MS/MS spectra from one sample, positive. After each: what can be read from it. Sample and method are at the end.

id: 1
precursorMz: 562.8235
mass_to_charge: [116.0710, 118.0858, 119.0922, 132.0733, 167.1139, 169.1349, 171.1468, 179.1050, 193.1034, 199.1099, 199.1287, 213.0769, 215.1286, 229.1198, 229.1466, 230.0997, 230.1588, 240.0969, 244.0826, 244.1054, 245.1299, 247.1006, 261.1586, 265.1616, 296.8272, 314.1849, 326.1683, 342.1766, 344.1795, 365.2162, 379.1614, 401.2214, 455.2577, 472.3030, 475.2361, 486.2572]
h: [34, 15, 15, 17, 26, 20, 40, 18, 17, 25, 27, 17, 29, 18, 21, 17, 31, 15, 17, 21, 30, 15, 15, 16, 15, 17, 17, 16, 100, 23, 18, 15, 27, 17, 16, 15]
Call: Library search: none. No confident formula. By mass alone: 118.0858 C5H12NO2+, 116.0710 C5H10NO2+. Observed at 260 s.

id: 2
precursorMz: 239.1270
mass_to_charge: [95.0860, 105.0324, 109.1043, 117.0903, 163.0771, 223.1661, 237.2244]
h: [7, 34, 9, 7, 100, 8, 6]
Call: The ion is C13H19O4+. A better scan would help confirm this. Much of the strong signal is not assigned to this ion. Observed at 249 s.

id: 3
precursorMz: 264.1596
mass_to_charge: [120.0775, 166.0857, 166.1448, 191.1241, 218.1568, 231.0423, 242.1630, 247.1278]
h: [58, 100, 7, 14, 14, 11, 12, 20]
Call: Ion C15H22NO3+, likely [M+H]+ of C15H21NO3; structure open. A better scan would help confirm this. Observed at 260 s.
Peaks: 166.0857 = C9H12NO2+ loss of C6H10O
Possible structures for C15H21NO3 [M+H]+ (probability): Phe-C6:0, CCCCCC(=O)NC(Cc1ccccc1)C(=O)O (42%); 2-(4-methylpentanoylamino)-3-phenylpropanoic acid, CC(C)CCC(=O)NC(Cc1ccccc1)C(=O)O (19%); other (39%)

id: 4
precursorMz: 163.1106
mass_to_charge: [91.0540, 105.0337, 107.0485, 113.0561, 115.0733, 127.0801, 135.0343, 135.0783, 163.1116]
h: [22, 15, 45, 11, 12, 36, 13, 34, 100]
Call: Tentative composition C11H15O+. Observed at 253 s.

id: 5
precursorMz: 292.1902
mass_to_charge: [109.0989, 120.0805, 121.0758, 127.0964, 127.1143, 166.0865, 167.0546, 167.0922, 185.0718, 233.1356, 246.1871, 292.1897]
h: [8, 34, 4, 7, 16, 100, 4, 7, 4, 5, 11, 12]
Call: Ion C17H26NO3+, likely [M+H]+ of C17H25NO3; structure open. Likely class: Carboxylic acids and derivatives. A better scan would help confirm this. Observed at 302 s.
Peaks: 120.0805 = C8H10N+; 166.0865 = C9H12NO2+; 246.1871 = C16H24NO+ loss of CH2O2; 292.1897 = precursor
Possible structures for C17H25NO3 [M+H]+ (probability): Phe-C8:0, CCCCCCCC(=O)NC(Cc1ccccc1)C(=O)O (17%); other (83%)

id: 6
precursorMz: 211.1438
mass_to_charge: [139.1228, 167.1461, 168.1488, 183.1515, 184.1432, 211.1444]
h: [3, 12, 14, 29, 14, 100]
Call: Tentative composition C11H19N2O2+. Observed at 249 s.

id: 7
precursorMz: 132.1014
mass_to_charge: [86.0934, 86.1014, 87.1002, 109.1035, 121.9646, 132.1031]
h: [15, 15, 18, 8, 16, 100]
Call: The ion is C6H14NO2+. Observed at 286 s.

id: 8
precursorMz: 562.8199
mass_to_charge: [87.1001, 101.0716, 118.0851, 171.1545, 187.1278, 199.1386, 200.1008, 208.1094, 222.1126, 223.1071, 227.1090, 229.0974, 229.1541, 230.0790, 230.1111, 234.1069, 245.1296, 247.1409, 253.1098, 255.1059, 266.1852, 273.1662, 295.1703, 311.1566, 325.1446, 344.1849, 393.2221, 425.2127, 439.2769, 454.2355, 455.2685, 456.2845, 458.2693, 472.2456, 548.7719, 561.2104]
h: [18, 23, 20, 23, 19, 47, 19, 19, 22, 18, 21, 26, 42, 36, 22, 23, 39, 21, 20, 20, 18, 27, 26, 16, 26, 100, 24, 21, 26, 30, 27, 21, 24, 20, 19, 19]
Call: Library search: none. No confident formula. By mass alone: 118.0851 C5H12NO2+, 101.0716 C4H9N2O+. Observed at 259 s.

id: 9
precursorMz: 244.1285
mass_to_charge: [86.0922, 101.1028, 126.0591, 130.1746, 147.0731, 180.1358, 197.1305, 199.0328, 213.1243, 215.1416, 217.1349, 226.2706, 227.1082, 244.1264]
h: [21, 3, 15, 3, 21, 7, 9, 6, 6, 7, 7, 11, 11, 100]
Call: Tentative composition C10H18N3O4+. A better scan would help confirm this. Observed at 156 s.

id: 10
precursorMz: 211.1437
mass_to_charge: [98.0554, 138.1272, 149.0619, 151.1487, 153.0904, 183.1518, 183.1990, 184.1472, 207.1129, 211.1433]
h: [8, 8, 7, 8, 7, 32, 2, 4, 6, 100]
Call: Tentative composition C11H19N2O2+. Observed at 247 s.

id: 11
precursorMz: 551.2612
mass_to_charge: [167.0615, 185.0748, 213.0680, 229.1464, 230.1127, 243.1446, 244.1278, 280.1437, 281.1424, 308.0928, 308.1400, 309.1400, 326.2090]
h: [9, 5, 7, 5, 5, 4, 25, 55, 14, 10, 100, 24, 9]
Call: Ion C28H35N6O6+, likely [M+H]+ of C28H34N6O6; structure open. Likely class: Carboxylic acids and derivatives. Observed at 271 s.
Peaks: 167.0615 = C11H7N2+; 229.1464 = C13H17N4+; 230.1127 = C9H16N3O4+; 243.1446 = C10H19N4O3+; 244.1278 = C10H18N3O4+; 280.1437 = C17H18N3O+; 308.0928 = C18H14NO4+; 309.1400 = C22H17N2+

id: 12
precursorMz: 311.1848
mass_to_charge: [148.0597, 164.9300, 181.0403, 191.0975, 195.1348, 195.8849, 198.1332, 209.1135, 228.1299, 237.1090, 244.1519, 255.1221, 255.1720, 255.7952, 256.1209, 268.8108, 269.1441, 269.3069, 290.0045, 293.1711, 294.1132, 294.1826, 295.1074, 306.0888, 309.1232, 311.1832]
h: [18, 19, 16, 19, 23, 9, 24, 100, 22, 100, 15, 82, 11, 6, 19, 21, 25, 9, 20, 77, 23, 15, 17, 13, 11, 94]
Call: Tentative composition C17H27O5+. A better scan would help confirm this. Much of the strong signal is not assigned to this ion. Observed at 293 s.

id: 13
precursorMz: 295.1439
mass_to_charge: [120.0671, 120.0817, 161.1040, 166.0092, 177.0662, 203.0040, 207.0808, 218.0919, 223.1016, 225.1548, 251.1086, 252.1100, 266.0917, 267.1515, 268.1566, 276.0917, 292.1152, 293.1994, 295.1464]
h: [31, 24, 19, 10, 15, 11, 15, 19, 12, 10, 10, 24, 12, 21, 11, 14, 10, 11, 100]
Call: Tentative composition C18H19N2O2+. A better scan would help confirm this. Observed at 218 s.

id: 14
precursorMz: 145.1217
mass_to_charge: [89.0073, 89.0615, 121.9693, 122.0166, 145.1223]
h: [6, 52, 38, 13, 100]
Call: The ion is C8H17O2+. A better scan would help confirm this. Observed at 278 s.

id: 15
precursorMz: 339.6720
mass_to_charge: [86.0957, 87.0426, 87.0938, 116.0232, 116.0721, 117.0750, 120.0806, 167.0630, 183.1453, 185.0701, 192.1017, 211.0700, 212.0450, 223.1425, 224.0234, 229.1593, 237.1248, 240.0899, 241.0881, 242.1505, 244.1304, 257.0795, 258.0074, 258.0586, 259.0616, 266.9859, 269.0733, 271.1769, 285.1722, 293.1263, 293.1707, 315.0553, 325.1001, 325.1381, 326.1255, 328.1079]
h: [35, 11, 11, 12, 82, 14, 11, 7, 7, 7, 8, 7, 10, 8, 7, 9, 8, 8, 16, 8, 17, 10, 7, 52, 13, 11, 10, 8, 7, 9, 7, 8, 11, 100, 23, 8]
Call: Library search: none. No confident formula. By mass alone: 116.0721 C5H10NO2+, 87.0426 C4H7O2+, 86.0957 C5H12N+. Observed at 239 s.

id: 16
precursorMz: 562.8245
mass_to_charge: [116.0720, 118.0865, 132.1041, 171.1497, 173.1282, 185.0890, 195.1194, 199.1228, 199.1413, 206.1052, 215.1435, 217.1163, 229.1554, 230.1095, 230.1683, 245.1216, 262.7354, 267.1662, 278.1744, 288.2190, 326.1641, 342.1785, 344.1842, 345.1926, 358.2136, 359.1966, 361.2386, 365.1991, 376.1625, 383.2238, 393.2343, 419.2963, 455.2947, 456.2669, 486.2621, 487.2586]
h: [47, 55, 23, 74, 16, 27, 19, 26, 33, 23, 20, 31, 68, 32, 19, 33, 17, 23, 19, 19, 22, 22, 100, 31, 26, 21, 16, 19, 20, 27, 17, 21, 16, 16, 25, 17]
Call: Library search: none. No confident formula. By mass alone: 118.0865 C5H12NO2+, 116.0720 C5H10NO2+. Observed at 251 s.

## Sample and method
Source: Staphylococcus epidermidis
Mass spectrometer: maXis
Study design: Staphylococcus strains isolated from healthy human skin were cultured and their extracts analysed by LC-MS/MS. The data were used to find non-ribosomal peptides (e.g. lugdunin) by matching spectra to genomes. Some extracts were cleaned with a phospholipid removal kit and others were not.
This injection: extract: methanol; setting: healthy human skin isolate; medium: Tryptic Soy Broth; material: bacterial culture supernatant extract
Project: Staphylococcus healthy skin isolates
